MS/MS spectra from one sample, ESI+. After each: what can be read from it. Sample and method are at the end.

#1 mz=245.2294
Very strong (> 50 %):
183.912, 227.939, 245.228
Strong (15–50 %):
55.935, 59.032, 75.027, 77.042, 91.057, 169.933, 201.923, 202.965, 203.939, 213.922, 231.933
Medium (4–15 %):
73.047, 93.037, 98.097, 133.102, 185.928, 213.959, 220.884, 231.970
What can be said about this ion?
No formula scored well. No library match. The spectrum may be mixed. It comes off at 3.1 min. Energy setting: 40.

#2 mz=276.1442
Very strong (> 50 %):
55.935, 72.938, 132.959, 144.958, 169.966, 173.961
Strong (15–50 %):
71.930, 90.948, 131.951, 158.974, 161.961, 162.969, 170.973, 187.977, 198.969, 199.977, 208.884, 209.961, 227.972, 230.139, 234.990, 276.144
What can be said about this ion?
Probably not a sample metabolite as such: calcium adduct ion, CaC7H25N4O3Na+. The spectrum may be mixed. It comes off at 3.1 min. Energy setting: 40.

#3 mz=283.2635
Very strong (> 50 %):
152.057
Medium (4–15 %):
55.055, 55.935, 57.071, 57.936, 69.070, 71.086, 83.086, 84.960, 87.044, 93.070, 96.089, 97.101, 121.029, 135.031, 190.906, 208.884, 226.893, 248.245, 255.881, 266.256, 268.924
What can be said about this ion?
Fragment formulas: 97.101 C7H13+, 83.086 C6H11+, 71.086 C5H11+, 69.070 C5H9+, 57.071 C4H9+, 55.055 C4H7+. Tentative composition C18H35O2+. The spectrum may be mixed. It comes off at 3.1 min. Energy setting: 40.

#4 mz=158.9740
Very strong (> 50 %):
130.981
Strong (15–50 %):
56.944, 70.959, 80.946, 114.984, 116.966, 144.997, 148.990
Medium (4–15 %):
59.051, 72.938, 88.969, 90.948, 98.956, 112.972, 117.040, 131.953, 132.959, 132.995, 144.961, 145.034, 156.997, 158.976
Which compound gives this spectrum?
Reads as inorganic or metal-containing ion. The spectrum may be mixed. It comes off at 3.1 min. Energy setting: 40.

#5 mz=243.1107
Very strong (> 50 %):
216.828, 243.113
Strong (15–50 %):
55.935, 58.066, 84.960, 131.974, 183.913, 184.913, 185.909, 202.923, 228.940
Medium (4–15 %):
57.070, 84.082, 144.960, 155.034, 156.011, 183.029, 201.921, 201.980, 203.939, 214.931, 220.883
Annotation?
Ion formula C12H16N2NaO2+; adduct and structure open. This ion alone may not settle the call. The spectrum may be mixed. It comes off at 3.1 min. Energy setting: 40.

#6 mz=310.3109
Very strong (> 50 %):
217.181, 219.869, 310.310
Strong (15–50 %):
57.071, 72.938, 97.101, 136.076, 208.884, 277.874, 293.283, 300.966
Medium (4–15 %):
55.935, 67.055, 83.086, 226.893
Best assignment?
Tentative composition C20H40NO+. This scan alone may not settle the call. It comes off at 3.1 min. Energy setting: 40.

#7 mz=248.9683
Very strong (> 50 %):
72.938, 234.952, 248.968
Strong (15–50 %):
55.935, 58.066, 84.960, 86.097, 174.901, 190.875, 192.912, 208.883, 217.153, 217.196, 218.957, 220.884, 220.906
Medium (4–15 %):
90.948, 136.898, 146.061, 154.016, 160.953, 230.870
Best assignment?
Reads as inorganic or metal-containing ion. The spectrum may be mixed. It comes off at 3.1 min. Energy setting: 40.

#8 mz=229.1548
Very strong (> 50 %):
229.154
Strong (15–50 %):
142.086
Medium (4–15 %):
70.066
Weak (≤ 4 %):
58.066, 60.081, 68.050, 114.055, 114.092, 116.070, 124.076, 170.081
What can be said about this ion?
Assigned ions: 142.086 C7H12NO2+, 70.066 C4H8N+, 60.081 C3H10N+. Likely Tmap, CC(C(=O)N1CCCC1C(=O)[O-])[N+](C)(C)C (C11H21N2O3, [M]+). Class: Carboxylic acids and derivatives. It comes off at 3.1 min. Energy setting: 40.
Possible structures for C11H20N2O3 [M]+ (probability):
Tmap, CC(C(=O)N1CCCC1C(=O)[O-])[N+](C)(C)C (71%)
none of these (29%)

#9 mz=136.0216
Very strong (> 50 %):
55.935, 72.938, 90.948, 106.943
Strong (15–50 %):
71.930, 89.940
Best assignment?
Reads as inorganic or metal-containing ion. The spectrum may be mixed. It comes off at 3.1 min. Energy setting: 40.

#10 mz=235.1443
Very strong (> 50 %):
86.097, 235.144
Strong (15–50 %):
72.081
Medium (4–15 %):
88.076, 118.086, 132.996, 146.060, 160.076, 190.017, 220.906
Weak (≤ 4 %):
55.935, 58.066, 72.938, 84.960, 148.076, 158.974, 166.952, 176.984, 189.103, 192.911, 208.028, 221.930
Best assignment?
Fragments with one fitting formula: 88.076 C4H10NO+, 86.097 C5H12N+, 72.081 C4H10N+. No formula scored well. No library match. The spectrum may be mixed. It comes off at 3.1 min. Energy setting: 40.

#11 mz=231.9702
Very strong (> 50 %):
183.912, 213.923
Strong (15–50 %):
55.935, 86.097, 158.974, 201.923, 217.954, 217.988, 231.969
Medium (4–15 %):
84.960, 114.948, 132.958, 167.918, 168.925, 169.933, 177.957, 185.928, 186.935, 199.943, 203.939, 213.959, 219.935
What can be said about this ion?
Reads as inorganic or metal-containing ion. The spectrum may be mixed. It comes off at 3.1 min. Energy setting: 40.

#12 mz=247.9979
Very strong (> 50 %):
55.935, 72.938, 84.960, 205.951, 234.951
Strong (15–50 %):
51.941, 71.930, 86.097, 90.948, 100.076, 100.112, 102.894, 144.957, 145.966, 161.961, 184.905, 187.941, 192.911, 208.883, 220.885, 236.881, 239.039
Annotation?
Reads as inorganic or metal-containing ion. It comes off at 3.1 min. Energy setting: 40.

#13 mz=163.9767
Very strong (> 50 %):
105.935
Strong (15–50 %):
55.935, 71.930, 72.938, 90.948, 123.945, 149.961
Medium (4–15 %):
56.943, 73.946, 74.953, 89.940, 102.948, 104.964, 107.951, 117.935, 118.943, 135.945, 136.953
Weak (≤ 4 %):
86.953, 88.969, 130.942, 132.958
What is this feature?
Reads as inorganic or metal-containing ion. It comes off at 3.1 min. Energy setting: 40.

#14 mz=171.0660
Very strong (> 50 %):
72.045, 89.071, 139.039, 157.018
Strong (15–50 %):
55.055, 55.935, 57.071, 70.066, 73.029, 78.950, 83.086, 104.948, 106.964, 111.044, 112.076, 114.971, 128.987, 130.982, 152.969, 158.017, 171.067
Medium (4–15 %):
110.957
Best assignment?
Neutral losses: C2H4O2 to 111.044. Fragments with one fitting formula: 111.044 C6H7O2+, 89.071 C3H9N2O+, 83.086 C6H11+, 73.029 C3H5O2+, 57.071 C4H9+. No formula scored well. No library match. The spectrum may be mixed. It comes off at 3.1 min. Energy setting: 40.

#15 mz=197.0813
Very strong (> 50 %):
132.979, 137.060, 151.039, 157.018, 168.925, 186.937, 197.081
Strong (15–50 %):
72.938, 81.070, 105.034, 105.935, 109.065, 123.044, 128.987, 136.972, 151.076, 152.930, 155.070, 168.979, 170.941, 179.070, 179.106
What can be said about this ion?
Neutral losses: H2O to 179.070, CH2O2 to 151.076, C2H6O to 151.039, C2H4O2 to 137.060. Fragments with one fitting formula: 123.044 C7H7O2+, 109.065 C7H9O+, 81.070 C6H9+. No formula scored well. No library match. The spectrum may be mixed. It comes off at 3.1 min. Energy setting: 40.

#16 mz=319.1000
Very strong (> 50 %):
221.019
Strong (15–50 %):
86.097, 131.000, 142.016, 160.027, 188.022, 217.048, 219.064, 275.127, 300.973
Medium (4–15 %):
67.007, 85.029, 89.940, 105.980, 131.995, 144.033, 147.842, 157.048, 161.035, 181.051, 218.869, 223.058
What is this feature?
Fragments with one fitting formula: 86.097 C5H12N+, 85.029 C4H5O2+. No formula scored well. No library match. The spectrum may be mixed. It comes off at 3.1 min. Energy setting: 40.

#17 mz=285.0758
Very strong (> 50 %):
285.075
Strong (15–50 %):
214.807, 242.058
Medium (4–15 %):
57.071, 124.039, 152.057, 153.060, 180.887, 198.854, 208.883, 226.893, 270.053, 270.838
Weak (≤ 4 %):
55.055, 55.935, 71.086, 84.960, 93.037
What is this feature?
Ion formula C16H13O5+; adduct and structure open. This scan alone may not settle the call. It comes off at 3.2 min. Energy setting: 40.

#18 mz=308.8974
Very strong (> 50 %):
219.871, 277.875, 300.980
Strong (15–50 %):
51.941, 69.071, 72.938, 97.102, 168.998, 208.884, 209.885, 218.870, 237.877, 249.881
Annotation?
Reads as inorganic or metal-containing ion. It comes off at 3.2 min. Energy setting: 40.

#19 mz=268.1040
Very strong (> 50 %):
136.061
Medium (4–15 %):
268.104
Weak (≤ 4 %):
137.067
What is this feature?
Neutral losses: C5H8O4 to 136.061. Likely Adenosine, Nc1ncnc2c1ncn2C1OC(CO)C(O)C1O (C10H13N5O4, [M+H]+). It comes off at 3.2 min. Energy setting: 40.
Possible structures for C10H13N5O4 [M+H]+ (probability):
Adenosine, Nc1ncnc2c1ncn2C1OC(CO)C(O)C1O (75%)
none of these (25%)

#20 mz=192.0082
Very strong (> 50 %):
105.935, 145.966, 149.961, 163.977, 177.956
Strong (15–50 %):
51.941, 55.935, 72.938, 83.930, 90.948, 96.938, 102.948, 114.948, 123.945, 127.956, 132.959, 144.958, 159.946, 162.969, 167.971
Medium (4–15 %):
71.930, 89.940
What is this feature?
Reads as inorganic or metal-containing ion. The spectrum may be mixed. It comes off at 3.2 min. Energy setting: 40.

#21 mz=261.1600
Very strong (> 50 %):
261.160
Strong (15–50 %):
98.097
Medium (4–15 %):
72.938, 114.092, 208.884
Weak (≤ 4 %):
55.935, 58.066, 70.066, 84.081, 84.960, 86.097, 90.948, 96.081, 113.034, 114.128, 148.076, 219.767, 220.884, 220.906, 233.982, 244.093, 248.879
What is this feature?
Tentative formulas, best first: C15H21N2O2+, score 0.53. The first would be C15H20N2O2 as [M+H]+. Under C15H21N2O2+: fragment formulas: 114.092 C6H12NO+, 98.097 C6H12N+, 86.097 C5H12N+. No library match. It comes off at 3.2 min. Energy setting: 40.

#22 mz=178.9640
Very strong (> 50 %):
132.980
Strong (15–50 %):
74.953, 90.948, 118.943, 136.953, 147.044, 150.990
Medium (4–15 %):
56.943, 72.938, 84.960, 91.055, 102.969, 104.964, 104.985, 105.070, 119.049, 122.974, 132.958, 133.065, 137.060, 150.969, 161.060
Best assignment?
Reads as inorganic or metal-containing ion. The spectrum may be mixed. It comes off at 3.2 min. Energy setting: 40.

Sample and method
Source: Triticum aestivum
Instrument: Thermo Q Exactive HF-X Orbitrap
Strain: Zhengmai 7698
Material: grain
Method: positive polarity, C18
Extract: 80% methanol
Sample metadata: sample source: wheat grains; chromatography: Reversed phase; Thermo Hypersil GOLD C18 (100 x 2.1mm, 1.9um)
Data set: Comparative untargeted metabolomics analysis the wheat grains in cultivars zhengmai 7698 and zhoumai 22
